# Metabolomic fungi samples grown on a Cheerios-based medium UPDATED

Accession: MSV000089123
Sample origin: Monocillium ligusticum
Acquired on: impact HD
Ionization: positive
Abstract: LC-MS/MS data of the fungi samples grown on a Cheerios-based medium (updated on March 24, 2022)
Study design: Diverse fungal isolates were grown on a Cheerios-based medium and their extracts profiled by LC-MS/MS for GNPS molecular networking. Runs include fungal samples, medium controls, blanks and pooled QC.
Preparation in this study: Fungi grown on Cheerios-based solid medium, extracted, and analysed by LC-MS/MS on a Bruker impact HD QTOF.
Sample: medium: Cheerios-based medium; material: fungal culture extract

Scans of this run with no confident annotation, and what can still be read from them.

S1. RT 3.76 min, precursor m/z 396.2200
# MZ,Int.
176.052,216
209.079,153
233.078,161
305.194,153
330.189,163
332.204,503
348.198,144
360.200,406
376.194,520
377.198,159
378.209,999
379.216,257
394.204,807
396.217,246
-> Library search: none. Candidate ion formulas, none certain: C21H34NO4S+ (score 0.76, explains 56%). Under C21H34NO4S+: peaks explained: 378.209 C21H32NO3S+, 348.198 C20H30NO2S+, 332.204 C20H30NOS+, 330.189 C20H28NOS+, 176.052 C10H10NS+. Precursor loses H2O to 378.209, CH2O2 + H2O to 332.204.

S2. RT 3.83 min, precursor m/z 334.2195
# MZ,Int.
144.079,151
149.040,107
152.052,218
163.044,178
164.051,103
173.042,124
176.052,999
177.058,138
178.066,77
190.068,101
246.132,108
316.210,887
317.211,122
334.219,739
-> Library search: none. No formula scored well. Low-mass fragments fit 144.079 C10H10N+.

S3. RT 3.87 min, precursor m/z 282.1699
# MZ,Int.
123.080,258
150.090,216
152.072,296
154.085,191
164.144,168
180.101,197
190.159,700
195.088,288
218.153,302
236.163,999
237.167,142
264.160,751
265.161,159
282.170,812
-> Likely formula C15H23NO4 ([M+H]+, ion C15H24NO4+).
Peaks: 150.090 C9H12NO+ (C6H12O3 lost); 154.085 C8H12NO2+ (C7H12O2 lost); 180.101 C10H14NO2+ (C5H10O2 lost); 190.159 C13H20N+ (C2H4O4 lost); 195.088 C10H13NO3+•; 218.153 C14H20NO+ (CH2O2 + H2O lost); 236.163 C14H22NO2+ (CH2O2 lost); 282.170 precursor

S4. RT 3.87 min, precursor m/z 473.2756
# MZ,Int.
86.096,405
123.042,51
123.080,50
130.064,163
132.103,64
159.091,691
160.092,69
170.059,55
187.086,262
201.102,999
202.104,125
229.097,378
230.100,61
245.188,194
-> Likely formula C25H36N4O5 ([M+H]+, ion C25H37N4O5+).
Possible structures for C25H36N4O5 [M+H]+ (probability): CC(=O)NC(Cc1c[nH]c2ccccc12)C(=O)NC(CC(C)C)C(=O)NC(CC(C)C)C(=O)O (in silico) 0.06; CCC(C)C(NC(=O)C(NC(=O)C(Cc1c[nH]c2ccccc12)NC(C)=O)C(C)CC)C(=O)O (in silico) 0.04; CCC(C)C(NC(=O)C(CC(C)C)NC(=O)C(Cc1c[nH]c2ccccc12)NC(C)=O)C(=O)O (in silico) 0.03; not listed 0.87
Peaks: 86.096 C5H12N+; 130.064 C9H8N+; 159.091 C10H11N2+; 170.059 C11H8NO+; 187.086 C11H11N2O+; 201.102 C12H13N2O+; 229.097 C13H13N2O2+

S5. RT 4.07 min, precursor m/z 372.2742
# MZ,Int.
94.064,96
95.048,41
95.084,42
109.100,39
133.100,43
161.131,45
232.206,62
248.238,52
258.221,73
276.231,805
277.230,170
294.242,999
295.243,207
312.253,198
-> Likely formula C20H37NO5 ([M+H]+, ion C20H38NO5+).
Peaks: 94.064 C6H8N+; 95.048 C6H7O+; 95.084 C7H11+; 133.100 C10H13+; 161.131 C12H17+; 258.221 C18H28N+ (C2H10O5 lost); 276.231 C18H30NO+ (C2H8O4 lost); 294.242 C18H32NO2+ (C2H6O3 lost); 312.253 C18H34NO3+ (C2H4O2 lost)

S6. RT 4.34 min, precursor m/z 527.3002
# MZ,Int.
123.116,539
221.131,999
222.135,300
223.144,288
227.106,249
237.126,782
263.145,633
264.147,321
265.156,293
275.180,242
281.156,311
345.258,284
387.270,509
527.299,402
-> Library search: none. No formula scored well. Low-mass fragments fit 123.116 C9H15+.

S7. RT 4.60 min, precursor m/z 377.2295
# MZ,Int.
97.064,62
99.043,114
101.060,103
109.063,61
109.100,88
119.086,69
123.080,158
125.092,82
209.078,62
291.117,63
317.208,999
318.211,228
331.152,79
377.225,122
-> Likely formula C20H34O5 ([M+Na]+, ion C20H34NaO5+).
Possible structures for C20H34O5 [M+Na]+ (probability): 1-O-acetyl hygrophorone E12, CCCCCCCCCCCCC(=O)C1(O)C(O)C=CC1OC(C)=O 0.26; not listed 0.74
Peaks: 97.064 C6H9O+; 99.043 C5H7O2+; 101.060 C5H9O2+; 109.100 C8H13+; 119.086 C9H11+; 125.092 C6H14NaO+; 209.078 C9H14NaO4+ (C11H20O lost); 377.225 precursor

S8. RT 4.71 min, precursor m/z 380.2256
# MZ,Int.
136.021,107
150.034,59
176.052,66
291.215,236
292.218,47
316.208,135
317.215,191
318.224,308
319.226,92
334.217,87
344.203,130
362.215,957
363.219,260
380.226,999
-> Tentative composition C21H34NO3S+.
Peaks: 136.021 C7H6NS+; 176.052 C10H10NS+; 316.208 C20H30NS+ (CH2O2 + H2O lost); 317.215 C20H31NS+•; 318.224 C20H32NS+ (CH2O3 lost); 334.217 C20H32NOS+ (CH2O2 lost); 344.203 C21H30NOS+ (2 H2O lost); 362.215 C21H32NO2S+ (H2O lost); 380.226 precursor

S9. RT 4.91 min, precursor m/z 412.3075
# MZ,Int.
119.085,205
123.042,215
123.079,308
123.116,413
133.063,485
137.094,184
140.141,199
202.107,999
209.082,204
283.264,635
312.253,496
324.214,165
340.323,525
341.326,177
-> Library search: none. No formula scored well. Precursor loses C5H7NO3 to 283.264. Low-mass fragments fit 123.116 C9H15+, 119.085 C9H11+.

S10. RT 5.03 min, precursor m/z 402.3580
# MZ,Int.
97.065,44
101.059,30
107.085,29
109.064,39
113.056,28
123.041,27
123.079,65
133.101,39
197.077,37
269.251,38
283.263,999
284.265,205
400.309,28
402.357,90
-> Tentative composition C23H48NO4+.
Peaks: 97.065 C6H9O+; 283.263 C18H35O2+ (C5H13NO2 lost); 402.357 precursor

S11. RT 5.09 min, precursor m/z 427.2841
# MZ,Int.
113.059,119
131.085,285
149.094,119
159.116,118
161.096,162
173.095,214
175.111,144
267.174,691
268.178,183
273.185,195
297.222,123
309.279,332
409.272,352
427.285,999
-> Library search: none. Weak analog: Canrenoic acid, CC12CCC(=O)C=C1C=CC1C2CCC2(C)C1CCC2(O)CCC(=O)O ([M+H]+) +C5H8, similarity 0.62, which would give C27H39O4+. No formula scored well. Precursor loses H2O to 409.272. Low-mass fragments fit 159.116 C12H15+, 131.085 C10H11+, 113.059 C6H9O2+.

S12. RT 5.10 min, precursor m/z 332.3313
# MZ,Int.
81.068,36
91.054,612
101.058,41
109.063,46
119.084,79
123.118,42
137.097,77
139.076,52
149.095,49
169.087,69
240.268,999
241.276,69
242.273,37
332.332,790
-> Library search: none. Candidate ion formulas, none certain: C23H42N+ (score 0.80, explains 46%). Under C23H42N+: peaks explained: 240.268 C16H34N+, 91.054 C7H7+.

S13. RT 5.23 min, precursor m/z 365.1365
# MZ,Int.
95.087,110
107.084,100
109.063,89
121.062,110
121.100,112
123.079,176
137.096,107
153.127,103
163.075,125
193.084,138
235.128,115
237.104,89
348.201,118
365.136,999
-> Tentative composition C20H22NaO5+.

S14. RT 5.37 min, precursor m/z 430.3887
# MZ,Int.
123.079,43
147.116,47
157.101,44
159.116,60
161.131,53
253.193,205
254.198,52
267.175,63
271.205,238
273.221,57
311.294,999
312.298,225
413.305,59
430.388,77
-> Tentative composition C25H52NO4+.
Peaks: 147.116 C11H15+; 157.101 C12H13+; 159.116 C12H15+; 161.131 C12H17+; 311.294 C20H39O2+ (C5H13NO2 lost); 430.388 precursor

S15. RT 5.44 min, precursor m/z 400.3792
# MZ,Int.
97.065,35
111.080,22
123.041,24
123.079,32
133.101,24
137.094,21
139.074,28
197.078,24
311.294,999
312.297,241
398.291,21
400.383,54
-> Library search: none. Candidate ion formulas, none certain: C24H50NO3+ (score 0.72, explains 50%). If right, neutral C24H49NO3, [M+H]+.

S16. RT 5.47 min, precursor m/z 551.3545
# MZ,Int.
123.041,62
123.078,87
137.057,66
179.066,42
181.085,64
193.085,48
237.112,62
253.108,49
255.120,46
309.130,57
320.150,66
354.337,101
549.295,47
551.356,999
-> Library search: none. No formula scored well.

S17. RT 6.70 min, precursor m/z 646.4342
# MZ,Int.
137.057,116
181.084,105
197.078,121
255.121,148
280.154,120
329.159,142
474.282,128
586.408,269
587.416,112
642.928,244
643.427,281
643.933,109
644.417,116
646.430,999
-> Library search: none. No formula scored well. Precursor loses C2H4O2 to 586.408.
